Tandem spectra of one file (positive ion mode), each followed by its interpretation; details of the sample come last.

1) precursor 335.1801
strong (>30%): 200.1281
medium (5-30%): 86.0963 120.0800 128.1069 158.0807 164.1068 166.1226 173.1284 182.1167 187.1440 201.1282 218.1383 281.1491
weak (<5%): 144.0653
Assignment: Tentative formulas, best first: C14H27N2O7+ 0.73. If right, neutral C14H26N2O7, [M+H]+. Assuming C14H27N2O7+: main product ions: 281.1491 C14H21N2O4+, 218.1383 C10H20NO4+, 200.1281 C10H18NO3+, 187.1440 C9H19N2O2+, 182.1167 C10H16NO2+, 173.1284 C8H17N2O2+, 166.1226 C10H16NO+, 164.1068 C10H14NO+, 158.0807 C7H12NO3+, 144.0653 C6H10NO3+, 128.1069 C7H14NO+, 120.0800 C8H10N+, 86.0963 C5H12N+. Mass differences fit 3 H2O to 281.1491, C6H10O5 to 173.1284. tR 0.5 min.

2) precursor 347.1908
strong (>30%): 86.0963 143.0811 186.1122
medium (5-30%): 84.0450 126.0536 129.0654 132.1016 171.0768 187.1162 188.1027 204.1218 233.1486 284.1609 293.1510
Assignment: Small ions: 143.0811 C6H11N2O2+, 132.1016 C6H14NO2+, 129.0654 C5H9N2O2+, 86.0963 C5H12N+. tR 0.8 min.

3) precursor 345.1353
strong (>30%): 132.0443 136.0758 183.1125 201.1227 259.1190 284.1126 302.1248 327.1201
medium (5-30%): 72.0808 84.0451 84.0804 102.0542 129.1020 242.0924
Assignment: Reads as metal adduct ion. Estimated probability 0.54. tR 1.0 min.

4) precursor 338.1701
strong (>30%): 120.0800 [C8H10N+] 129.1023 [C6H13N2O+] 136.0755 [C8H10NO+] 146.0601 [C9H8NO+ loss of C7H16N2O4] 165.0540 [C9H9O3+ loss of C7H15N3O2] 188.0707 [C11H10NO2+ loss of C5H14N2O3]
medium (5-30%): 72.0811 [C4H10N+] 116.0705 [C5H10NO2+] 123.0439 [C7H7O2+] 130.0645 [C9H8N+] 132.0800 [C9H10N+] 149.0121 156.0811 [C11H10N+ loss of C5H14N2O5] 182.0817 [C9H12NO3+ loss of C7H12N2O2]
Assignment: Tentative composition C16H24N3O5+. This spectrum alone may not be enough to confirm it. Estimated probability 0.58. tR 1.0 min.
Possible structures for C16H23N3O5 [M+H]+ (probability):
- Val-Gly-Tyr, CC(C)C(N)C(=O)NCC(=O)NC(Cc1ccc(O)cc1)C(=O)O 0.21
- other 0.79

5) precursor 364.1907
strong (>30%): 86.0957 [C5H12N+] 104.0525 [C4H10NS+] 172.1158 [C9H18NS+ loss of C6H12N2O5] 186.1126 [C9H16NO3+ loss of C6H14N2O2S] 200.1277 [C10H18NO3+ loss of C5H12N2O2S] 217.1368 [C10H21N2OS+ loss of C5H9NO4] 309.1829 [C13H29N2O4S+ loss of C2HNO]
medium (5-30%): 136.0742 150.0918 [C9H12NO+] 164.1065 [C10H14NO+] 169.1328 [C9H17N2O+ loss of C6H13NO4S] 182.1198 201.1312 218.1401
Assignment: C15H30N3O5S+; most likely C15H29N3O5S as [M+H]+. No structure assigned. A better scan would help confirm this. Estimated probability 0.90. tR 1.3 min.
Possible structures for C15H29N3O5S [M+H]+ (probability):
- Leu-Met-Thr, CSCCC(NC(=O)C(N)CC(C)C)C(=O)NC(C(=O)O)C(C)O 0.06
- Ile-Met-Thr, CCC(C)C(N)C(=O)NC(CCSC)C(=O)NC(C(=O)O)C(C)O 0.04
- other 0.90

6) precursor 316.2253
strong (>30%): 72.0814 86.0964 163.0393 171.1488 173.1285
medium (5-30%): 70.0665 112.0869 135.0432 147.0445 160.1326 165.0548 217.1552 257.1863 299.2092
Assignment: Small ions: 160.1326 C8H18NO2+, 112.0869 C5H10N3+, 86.0964 C5H12N+. tR 2.1 min.

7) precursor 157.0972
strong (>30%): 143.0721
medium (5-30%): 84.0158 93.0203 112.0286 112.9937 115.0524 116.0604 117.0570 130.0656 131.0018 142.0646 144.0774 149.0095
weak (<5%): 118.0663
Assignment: Tentative composition C7H13N2O2+. May be an in-source fragment. Much of the strong signal is not assigned to this ion. tR 2.4 min.

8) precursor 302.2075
strong (>30%): 72.0815 [C4H10N+] 143.1170 [C7H15N2O+ loss of C7H13NO3]
medium (5-30%): 86.0973 131.0005 132.0992 144.1222 171.1131 [C8H15N2O2+ loss of C6H13NO2]
weak (<5%): 106.0490 120.0802 [C8H10N+ loss of C6H18N2O4] 133.1021 154.0213 195.0908 231.1681
Assignment: Tentative composition C14H28N3O4+. This spectrum alone may not be enough to confirm it. Estimated probability 0.80. tR 2.4 min.

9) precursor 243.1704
strong (>30%): 144.1021 [C7H14NO2+ loss of C5H9NO]
medium (5-30%): 70.0662 72.0806 [C4H10N+ loss of C8H13NO3] 84.0443 [C4H6NO+ loss of C8H17NO2] 86.0970 [C5H12N+ loss of C7H11NO3] 95.0496 [C6H7O+ loss of C6H16N2O2] 98.0611 110.0714 145.0489 145.1030 149.0915 [C5H13N2O3+ loss of C7H10] 202.1098 215.0716 223.1570
Assignment: C12H23N2O3+; most likely C12H22N2O3 as [M+H]+. No structure assigned. Class: Carboxylic acids and derivatives. Estimated probability 0.83. tR 2.7 min.
Possible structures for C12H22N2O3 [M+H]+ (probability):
- CCOC(=O)C1CCCN1C(=O)C(N)C(C)C 0.19
- other 0.81

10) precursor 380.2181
strong (>30%): 86.0962 [C5H12N+] 120.0808 [C8H10N+]
medium (5-30%): 119.0493 [C8H7O+] 121.0826 147.0432 [C9H7O2+] 200.1284 [C10H18NO3+ loss of C9H12N2O2] 233.1619 307.1077
weak (<5%): 127.0377 166.1208 201.1302 234.1683 235.1081 [C12H15N2O3+ loss of C7H15NO2] 237.0267
Assignment: C19H30N3O5+; most likely C19H29N3O5 as [M+H]+. No structure assigned. Estimated probability 0.80. tR 2.7 min.
Possible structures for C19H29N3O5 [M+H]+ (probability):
- Phe-Thr-Ile, CCC(C)C(NC(=O)C(NC(=O)C(N)Cc1ccccc1)C(C)O)C(=O)O 0.11
- Leu-Phe-Thr, CC(C)CC(N)C(=O)NC(Cc1ccccc1)C(=O)NC(C(=O)O)C(C)O 0.10
- Phe-Ile-Thr, CCC(C)C(NC(=O)C(N)Cc1ccccc1)C(=O)NC(C(=O)O)C(C)O 0.09
- Ile-Phe-Thr, CCC(C)C(N)C(=O)NC(Cc1ccccc1)C(=O)NC(C(=O)O)C(C)O 0.05
- Phe-Leu-Thr, CC(C)CC(NC(=O)C(N)Cc1ccccc1)C(=O)NC(C(=O)O)C(C)O 0.04
- other 0.61

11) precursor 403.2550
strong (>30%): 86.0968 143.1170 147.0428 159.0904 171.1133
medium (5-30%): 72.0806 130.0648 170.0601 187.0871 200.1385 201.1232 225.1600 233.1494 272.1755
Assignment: Small ions: 130.0648 C9H8N+, 86.0968 C5H12N+, 72.0806 C4H10N+. tR 2.7 min.

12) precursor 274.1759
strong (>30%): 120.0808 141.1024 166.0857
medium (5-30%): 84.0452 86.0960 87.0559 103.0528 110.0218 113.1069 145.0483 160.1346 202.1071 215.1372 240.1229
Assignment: Tentative formulas, best first: C12H24N3O4+ 0.52. If right, neutral C12H23N3O4, [M+H]+. Assuming C12H24N3O4+: main product ions: 202.1071 C9H16NO4+, 166.0857 C9H12NO2+, 141.1024 C7H13N2O+, 120.0808 C8H10N+, 113.1069 C6H13N2+, 87.0559 C3H7N2O+, 86.0960 C5H12N+, 84.0452 C4H6NO+. tR 2.9 min.

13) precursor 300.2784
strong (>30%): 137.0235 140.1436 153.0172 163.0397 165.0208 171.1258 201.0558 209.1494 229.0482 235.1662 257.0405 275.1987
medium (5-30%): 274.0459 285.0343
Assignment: Unassigned. tR 4.1 min.

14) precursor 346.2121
strong (>30%): 132.0804 [C9H10N+] 159.0917 [C10H11N2+ loss of C9H17NO3]
medium (5-30%): 130.0639 [C9H8N+] 142.0627 144.0794 158.1166 [C8H16NO2+ loss of C11H12N2O] 160.0960 170.0595 [C11H8NO+ loss of C8H20N2O2] 171.0624 329.1890
weak (<5%): 133.0799 160.1344 165.0204 255.1527
Assignment: [M+H]+ of C19H27N3O3; probably CCOC(=O)C(CC(C)C)NC(=O)C(N)Cc1c[nH]c2ccccc12 or a near isomer. Class: Carboxylic acids and derivatives. Estimated probability 0.70. tR 4.2 min.
Possible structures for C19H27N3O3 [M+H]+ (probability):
- CCOC(=O)C(CC(C)C)NC(=O)C(N)Cc1c[nH]c2ccccc12 0.70
- other 0.30

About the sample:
Source given for the study: food metagenome
MS platform: maXis
Preparation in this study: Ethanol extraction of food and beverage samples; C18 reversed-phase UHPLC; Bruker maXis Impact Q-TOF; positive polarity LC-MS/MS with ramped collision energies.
Extract: ethanol
Method: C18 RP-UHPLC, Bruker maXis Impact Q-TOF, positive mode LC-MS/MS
Material: food and beverage
Project: Global Foodomics dataset 3500
Keywords: food
Repository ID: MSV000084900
